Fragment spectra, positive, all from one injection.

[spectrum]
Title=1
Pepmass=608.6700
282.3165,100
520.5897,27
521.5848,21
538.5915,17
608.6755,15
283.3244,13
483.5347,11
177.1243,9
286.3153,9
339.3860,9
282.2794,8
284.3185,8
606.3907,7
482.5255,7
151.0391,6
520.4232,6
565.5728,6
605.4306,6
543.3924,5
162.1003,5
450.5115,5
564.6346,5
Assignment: Ion formula probably C41H86NO+. Estimated probability 0.59. Retention time: 7.2 min.
Annotated peaks: 282.3165 = C19H40N+; 482.5255 = C32H68NO+; 538.5915 = C36H76NO+ (loss of C5H10); 608.6755 = C41H86NO+ (precursor)

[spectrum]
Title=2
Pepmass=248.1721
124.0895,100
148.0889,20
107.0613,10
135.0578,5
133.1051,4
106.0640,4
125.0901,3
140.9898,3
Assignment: Ion formula probably C12H19N6+. What was isolated is the M+1 isotope of that ion. Retention time: 7.2 min.

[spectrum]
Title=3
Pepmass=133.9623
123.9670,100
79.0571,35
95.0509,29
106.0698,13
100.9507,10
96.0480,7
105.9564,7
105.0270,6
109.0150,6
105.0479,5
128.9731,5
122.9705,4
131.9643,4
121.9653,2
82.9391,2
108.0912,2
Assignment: Reads as inorganic or metal-containing ion. Estimated probability 0.80. Retention time: 7.3 min.

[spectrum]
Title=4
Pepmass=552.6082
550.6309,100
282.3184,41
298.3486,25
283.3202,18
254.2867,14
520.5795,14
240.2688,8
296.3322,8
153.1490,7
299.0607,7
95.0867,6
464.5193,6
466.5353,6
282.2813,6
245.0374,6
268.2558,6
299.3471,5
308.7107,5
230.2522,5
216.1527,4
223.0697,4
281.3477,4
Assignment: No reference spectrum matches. No formula scored well. Neutral losses: CH4O to 520.5795. Retention time: 7.3 min.

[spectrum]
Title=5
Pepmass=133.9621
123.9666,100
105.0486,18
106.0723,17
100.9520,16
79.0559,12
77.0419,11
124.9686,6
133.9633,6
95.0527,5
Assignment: Reads as inorganic or metal-containing ion. Estimated probability 0.80. Retention time: 7.4 min.

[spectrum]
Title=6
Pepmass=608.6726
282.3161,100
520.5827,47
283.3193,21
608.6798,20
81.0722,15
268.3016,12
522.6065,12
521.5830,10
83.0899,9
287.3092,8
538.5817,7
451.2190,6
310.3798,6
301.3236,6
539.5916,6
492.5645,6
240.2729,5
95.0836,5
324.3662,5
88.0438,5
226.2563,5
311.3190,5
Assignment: Ion formula probably C41H86NO+. Estimated probability 0.59. Retention time: 7.4 min.
Annotated peaks: 268.3016 = C18H38N+; 282.3161 = C19H40N+; 324.3662 = C22H46N+; 520.5827 = C36H74N+ (loss of C5H12O)

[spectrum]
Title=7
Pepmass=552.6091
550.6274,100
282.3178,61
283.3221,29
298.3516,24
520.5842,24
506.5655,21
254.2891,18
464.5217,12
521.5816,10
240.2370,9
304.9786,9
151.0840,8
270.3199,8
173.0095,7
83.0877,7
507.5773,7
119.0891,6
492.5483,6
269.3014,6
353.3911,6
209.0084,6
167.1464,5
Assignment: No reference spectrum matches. No formula scored well. Neutral losses: CH4O to 520.5842, C2H6O to 506.5655. Retention time: 7.4 min.

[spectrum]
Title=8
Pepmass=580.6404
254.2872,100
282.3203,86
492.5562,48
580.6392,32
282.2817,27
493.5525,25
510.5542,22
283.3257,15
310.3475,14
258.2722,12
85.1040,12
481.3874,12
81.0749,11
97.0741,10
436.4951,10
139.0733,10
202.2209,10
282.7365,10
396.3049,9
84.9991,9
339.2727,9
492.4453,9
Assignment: Ion formula probably C39H82NO+. Retention time: 7.5 min.

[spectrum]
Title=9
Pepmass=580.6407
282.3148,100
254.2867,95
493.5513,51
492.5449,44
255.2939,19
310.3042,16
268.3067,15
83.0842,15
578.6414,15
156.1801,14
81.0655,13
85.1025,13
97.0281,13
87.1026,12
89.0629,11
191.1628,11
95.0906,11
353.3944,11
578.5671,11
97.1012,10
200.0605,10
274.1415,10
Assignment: Composition C39H82NO+; not identified further. This scan alone may not settle the call. Retention time: 7.5 min.

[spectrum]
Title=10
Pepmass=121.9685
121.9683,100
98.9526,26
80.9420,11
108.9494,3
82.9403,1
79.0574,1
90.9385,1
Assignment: Reads as inorganic or metal-containing ion. Estimated probability 0.80. Retention time: 7.6 min.

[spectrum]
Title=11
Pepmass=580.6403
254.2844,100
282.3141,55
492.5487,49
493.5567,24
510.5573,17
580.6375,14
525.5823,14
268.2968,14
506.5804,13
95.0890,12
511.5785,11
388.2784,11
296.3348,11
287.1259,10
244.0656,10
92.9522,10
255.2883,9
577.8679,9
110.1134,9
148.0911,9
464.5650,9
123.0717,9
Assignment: Ion formula probably C39H82NO+. Estimated probability 0.60. Retention time: 7.6 min.
Annotated peaks: 254.2844 = C17H36N+; 282.3141 = C19H40N+; 296.3348 = C20H42N+; 492.5487 = C34H70N+ (loss of C5H12O); 510.5573 = C34H72NO+ (loss of C5H10); 580.6375 = C39H82NO+ (precursor)

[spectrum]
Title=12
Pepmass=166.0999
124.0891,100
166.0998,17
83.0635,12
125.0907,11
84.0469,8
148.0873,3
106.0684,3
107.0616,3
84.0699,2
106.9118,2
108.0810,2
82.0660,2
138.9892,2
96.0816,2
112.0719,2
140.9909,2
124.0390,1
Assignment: Likely formula C8H11N3O ([M+H]+, ion C8H12N3O+). Retention time: 7.6 min.

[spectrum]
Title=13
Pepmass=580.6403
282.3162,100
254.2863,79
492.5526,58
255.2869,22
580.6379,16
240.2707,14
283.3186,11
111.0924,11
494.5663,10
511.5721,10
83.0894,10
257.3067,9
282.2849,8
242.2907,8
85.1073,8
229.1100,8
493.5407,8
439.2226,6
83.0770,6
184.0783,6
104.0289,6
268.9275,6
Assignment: Ion formula probably C39H82NO+. Estimated probability 0.59. Retention time: 7.7 min.
Annotated peaks: 240.2707 = C16H34N+; 254.2863 = C17H36N+; 282.3162 = C19H40N+; 492.5526 = C34H70N+ (loss of C5H12O); 493.5407 = C34H69O+ (loss of C5H13N); 494.5663 = C34H72N+ (loss of C5H10O); 580.6379 = C39H82NO+ (precursor)

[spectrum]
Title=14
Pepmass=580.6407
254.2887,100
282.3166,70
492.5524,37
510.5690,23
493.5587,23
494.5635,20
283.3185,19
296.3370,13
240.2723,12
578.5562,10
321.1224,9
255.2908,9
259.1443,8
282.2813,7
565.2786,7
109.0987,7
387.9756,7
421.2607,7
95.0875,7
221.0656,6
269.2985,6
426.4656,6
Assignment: Composition C39H82NO+; not identified further. This scan alone may not settle the call. Retention time: 7.7 min.

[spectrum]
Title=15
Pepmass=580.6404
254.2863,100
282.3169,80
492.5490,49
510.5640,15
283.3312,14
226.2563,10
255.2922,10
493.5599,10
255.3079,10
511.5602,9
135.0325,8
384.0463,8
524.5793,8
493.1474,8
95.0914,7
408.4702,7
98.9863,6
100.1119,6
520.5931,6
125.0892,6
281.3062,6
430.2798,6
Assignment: Ion formula probably C39H82NO+. Estimated probability 0.59. Retention time: 7.8 min.
Annotated peaks: 100.1119 = C6H14N+; 254.2863 = C17H36N+; 255.3079 = C18H39+; 282.3169 = C19H40N+; 492.5490 = C34H70N+ (loss of C5H12O); 510.5640 = C34H72NO+ (loss of C5H10); 524.5793 = C35H74NO+ (loss of C4H8)

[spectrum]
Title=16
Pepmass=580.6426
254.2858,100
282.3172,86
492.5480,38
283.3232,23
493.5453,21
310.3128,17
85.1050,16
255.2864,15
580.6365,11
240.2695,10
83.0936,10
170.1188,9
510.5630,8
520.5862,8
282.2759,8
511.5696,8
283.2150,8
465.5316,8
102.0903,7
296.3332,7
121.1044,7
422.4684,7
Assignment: Composition C39H82NO+; not identified further. This scan alone may not settle the call. Estimated probability 0.98. Retention time: 7.8 min.
Annotated peaks: 102.0903 = C5H12NO+; 240.2695 = C16H34N+; 254.2858 = C17H36N+; 282.3172 = C19H40N+; 296.3332 = C20H42N+; 422.4684 = C29H60N+; 492.5480 = C34H70N+ (loss of C5H12O); 510.5630 = C34H72NO+ (loss of C5H10); 520.5862 = C36H74N+ (loss of C3H8O); 580.6365 = C39H82NO+ (precursor)

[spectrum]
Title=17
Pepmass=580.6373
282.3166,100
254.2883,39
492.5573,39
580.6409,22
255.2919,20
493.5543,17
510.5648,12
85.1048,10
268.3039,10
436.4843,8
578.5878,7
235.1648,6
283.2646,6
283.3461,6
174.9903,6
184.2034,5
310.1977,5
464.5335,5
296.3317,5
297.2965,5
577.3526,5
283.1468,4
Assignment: Composition C39H82NO+; not identified further. This scan alone may not settle the call. Estimated probability 0.98. Retention time: 7.8 min.
Annotated peaks: 282.3166 = C19H40N+; 296.3317 = C20H42N+; 436.4843 = C30H62N+; 510.5648 = C34H72NO+ (loss of C5H10); 580.6409 = C39H82NO+ (precursor)

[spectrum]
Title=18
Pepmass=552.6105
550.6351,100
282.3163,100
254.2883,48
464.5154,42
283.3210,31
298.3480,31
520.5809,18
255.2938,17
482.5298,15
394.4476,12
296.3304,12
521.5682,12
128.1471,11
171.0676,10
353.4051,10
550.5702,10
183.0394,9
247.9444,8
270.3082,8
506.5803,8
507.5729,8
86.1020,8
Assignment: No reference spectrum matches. No formula scored well. Neutral losses: CH5N to 521.5682, CH4O to 520.5809. Retention time: 7.9 min.

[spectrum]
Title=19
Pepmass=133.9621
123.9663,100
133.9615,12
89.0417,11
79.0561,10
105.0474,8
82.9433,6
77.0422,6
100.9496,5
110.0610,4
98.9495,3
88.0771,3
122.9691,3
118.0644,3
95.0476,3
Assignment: Reads as inorganic or metal-containing ion. Estimated probability 0.80. Retention time: 8.0 min.

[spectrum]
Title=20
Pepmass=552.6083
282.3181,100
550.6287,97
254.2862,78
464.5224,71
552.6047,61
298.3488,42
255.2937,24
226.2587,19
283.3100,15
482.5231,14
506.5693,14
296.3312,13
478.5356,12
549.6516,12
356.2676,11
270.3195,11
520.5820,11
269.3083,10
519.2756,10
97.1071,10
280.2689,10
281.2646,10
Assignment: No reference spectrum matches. No formula scored well. Neutral losses: CH4O to 520.5820, C2H6O to 506.5693. Retention time: 8.0 min.

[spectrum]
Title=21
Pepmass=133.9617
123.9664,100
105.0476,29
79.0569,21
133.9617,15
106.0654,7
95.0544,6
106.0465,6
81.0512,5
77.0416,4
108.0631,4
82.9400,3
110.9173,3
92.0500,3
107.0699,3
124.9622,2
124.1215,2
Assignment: Reads as inorganic or metal-containing ion. This scan alone may not settle the call. Estimated probability 0.78. Retention time: 8.0 min.

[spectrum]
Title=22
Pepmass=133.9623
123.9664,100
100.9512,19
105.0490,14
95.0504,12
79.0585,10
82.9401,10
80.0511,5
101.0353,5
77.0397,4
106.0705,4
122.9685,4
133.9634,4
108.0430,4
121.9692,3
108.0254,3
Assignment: Reads as inorganic or metal-containing ion. Estimated probability 0.80. Retention time: 8.0 min.

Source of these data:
Listed for the study as a whole: Mus musculus, Leishmania major
MS platform: maXis
Project: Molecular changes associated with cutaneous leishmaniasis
